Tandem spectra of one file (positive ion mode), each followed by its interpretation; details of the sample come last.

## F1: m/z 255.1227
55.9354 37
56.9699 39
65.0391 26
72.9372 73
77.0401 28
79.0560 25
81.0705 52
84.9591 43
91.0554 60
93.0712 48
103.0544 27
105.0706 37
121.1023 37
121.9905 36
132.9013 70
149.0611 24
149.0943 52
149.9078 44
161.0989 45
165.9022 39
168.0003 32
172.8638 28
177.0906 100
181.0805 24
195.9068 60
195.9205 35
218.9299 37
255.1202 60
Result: Losses from the precursor: C6H10O5 to 93.0712. Low-mass fragments fit 121.1023 C9H13+, 105.0706 C8H9+, 103.0544 C8H7+, 91.0554 C7H7+, 81.0705 C6H9+, 65.0391 C5H5+. Eluted at 24.5 min.

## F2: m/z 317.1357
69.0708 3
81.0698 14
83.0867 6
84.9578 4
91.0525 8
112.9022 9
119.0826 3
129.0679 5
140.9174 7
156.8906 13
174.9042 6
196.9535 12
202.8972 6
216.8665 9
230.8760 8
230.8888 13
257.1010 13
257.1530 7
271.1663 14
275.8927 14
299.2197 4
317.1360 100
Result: Low-mass fragments fit 83.0867 C6H11+, 81.0698 C6H9+, 69.0708 C5H9+. Eluted at 24.5 min.

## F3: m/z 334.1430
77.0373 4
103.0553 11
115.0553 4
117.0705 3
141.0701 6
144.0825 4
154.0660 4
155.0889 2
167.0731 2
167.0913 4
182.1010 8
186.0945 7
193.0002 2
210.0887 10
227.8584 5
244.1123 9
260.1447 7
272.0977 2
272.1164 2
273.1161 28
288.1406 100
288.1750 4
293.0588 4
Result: Low-mass fragments fit 141.0701 C11H9+, 103.0553 C8H7+. Ranked ion formulas (unconfirmed): C18H21FNO4+ (69% of fragment height). Eluted at 24.3 min.

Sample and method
Source given for the study: vinegar
Acquired on: Agilent 5977B,  TripleTOF5600
Sample: material: commercial vinegar
Dataset: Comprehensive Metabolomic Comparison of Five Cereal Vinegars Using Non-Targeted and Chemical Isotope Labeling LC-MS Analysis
